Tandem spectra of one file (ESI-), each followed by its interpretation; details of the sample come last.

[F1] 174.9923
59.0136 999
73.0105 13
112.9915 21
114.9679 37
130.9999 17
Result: By mass alone: 59.0136 C2H3O2-. Tentative formulas, best first: C4H4N2O4P-, score 0.12. Eluted at 269 s. Energy setting: 30.

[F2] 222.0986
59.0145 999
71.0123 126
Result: The ion is C8H16NO6-. (p = 0.99). Eluted at 269 s. Energy setting: 30.

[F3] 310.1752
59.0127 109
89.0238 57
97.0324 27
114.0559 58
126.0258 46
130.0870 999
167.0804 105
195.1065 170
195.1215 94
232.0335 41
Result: By mass alone: 114.0559 C5H8NO2-, 89.0238 C3H5O3-. Eluted at 267 s. Energy setting: 30.

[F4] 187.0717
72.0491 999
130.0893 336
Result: Best ion formula, uncertain: C7H11N2O4-. A better scan would help confirm this. Some main peaks are unassigned, so the spectrum may be mixed. Eluted at 266 s. Energy setting: 30.

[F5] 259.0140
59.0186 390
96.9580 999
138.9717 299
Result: The ion is C6H11O9S-. A better scan would help confirm this. Some main peaks are unassigned, so the spectrum may be mixed. Eluted at 269 s. Energy setting: 30.

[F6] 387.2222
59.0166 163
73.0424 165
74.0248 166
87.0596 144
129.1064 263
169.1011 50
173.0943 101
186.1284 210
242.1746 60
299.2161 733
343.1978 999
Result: The ion is C17H31N4O6-. A better scan would help confirm this. Eluted at 266 s. Energy setting: 30.

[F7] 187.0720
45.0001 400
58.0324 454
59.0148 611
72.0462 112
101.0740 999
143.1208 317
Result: Fragments: 72.0462 C3H6NO-, 59.0148 C2H3O2-. C7H11N2O4-; most likely C7H12N2O4 as [M-H]-. No structure assigned. Some main peaks are unassigned, so the spectrum may be mixed. The spectrum may be mixed. Eluted at 268 s. Energy setting: 30.

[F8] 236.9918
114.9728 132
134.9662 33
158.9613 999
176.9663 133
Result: Reads as inorganic or metal-containing ion. (p = 0.80). Eluted at 267 s. Energy setting: 30.

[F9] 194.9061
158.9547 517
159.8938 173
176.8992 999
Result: Reads as inorganic or metal-containing ion. A better scan would help confirm this. (p = 0.78). Eluted at 276 s. Energy setting: 30.

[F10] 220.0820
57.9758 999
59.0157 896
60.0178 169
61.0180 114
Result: Best ion formula, uncertain: C8H14NO6-. A better scan would help confirm this. Some main peaks are unassigned, so the spectrum may be mixed. Eluted at 267 s. Energy setting: 30.

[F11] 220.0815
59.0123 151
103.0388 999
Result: The ion is C8H14NO6-. A better scan would help confirm this. Eluted at 260 s. Energy setting: 30.

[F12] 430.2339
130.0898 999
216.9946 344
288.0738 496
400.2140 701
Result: Best ion formula, uncertain: C23H32N3O5-. Some main peaks are unassigned, so the spectrum may be mixed. The spectrum may be mixed. Eluted at 276 s. Energy setting: 30.

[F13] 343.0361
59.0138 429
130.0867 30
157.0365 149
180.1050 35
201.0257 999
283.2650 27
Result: By mass alone: 59.0138 C2H3O2-. Eluted at 267 s. Energy setting: 30.

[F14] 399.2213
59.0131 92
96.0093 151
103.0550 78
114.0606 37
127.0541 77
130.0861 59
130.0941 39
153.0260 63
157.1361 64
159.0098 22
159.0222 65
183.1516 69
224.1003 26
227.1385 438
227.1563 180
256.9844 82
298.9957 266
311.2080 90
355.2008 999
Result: By mass alone: 103.0550 C8H7-, 96.0093 C4H2NO2-, 59.0131 C2H3O2-. Eluted at 267 s. Energy setting: 30.

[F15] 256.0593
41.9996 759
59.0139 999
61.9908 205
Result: The ion is C8H15ClNO6-. This ion alone may not settle the call. (p = 0.98). Eluted at 269 s. Energy setting: 30.

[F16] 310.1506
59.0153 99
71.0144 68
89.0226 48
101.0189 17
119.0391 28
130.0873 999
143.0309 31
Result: Mass differences fit C6H12O6 to 130.0873. Main product ions: 130.0873 C6H12NO2-, 71.0144 C3H3O2-. Best ion formula, uncertain: C12H24NO8-. (p = 0.83). Eluted at 259 s. Energy setting: 30.

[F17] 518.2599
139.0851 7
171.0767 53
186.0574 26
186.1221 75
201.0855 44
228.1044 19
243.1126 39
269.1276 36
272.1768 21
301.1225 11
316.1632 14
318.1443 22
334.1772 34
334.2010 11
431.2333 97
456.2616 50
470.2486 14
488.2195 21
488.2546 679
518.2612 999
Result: Main product ions: 456.2616 C24H34N5O4-, 334.1772 C17H24N3O4-, 171.0767 C7H11N2O3-. C25H36N5O7-; most likely C25H37N5O7 as [M-H]-. No structure assigned. Eluted at 262 s. Energy setting: 30.

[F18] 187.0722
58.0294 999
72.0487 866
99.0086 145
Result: Mass differences fit C5H7NO3 to 58.0294. Peaks explained: 99.0086 C4H3O3-, 58.0294 C2H4NO-. C7H11N2O4-; most likely C7H12N2O4 as [M-H]-. No structure assigned. (p = 0.83). Eluted at 262 s. Energy setting: 30.

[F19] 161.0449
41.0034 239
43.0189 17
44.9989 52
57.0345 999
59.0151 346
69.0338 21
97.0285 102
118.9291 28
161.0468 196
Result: Mass differences fit CH2O2 + H2O to 97.0285. Assigned ions: 97.0285 C5H5O2-, 57.0345 C3H5O-, 44.9989 CHO2-, 41.0034 C2HO-. C6H9O5-; most likely C6H10O5 as [M-H]-. No structure assigned. (p = 0.89). Eluted at 268 s. Energy setting: 30.
Possible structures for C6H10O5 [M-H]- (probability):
5,6-dihydroxy-2-oxohexanoic acid, O=C(O)C(=O)CCC(O)CO 0.07
1,6-anhydro-b-glucose, OC1C2COC(O2)C(O)C1O 0.04
3-hydroxy-5-(hydroxymethyl)oxolane-3-carboxylic acid, O=C(O)C1(O)COC(CO)C1 0.03
not listed 0.86

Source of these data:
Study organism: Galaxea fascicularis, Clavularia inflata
Mass spectrometer: ABI Sciex 6600 TripleTOF
Preparation in this study: Frozen holobiont ground, extracted with methanol/acetonitrile/water (2:2:1), dried, reconstituted in acetonitrile/water; HILIC (BEH Amide) LC-MS/MS on TripleTOF 6600, IDA, positive and negative modes.
Material: whole coral holobiont
Method: HILIC, negative mode
Treatment: control (27 °C)
Time: 72 h
Study: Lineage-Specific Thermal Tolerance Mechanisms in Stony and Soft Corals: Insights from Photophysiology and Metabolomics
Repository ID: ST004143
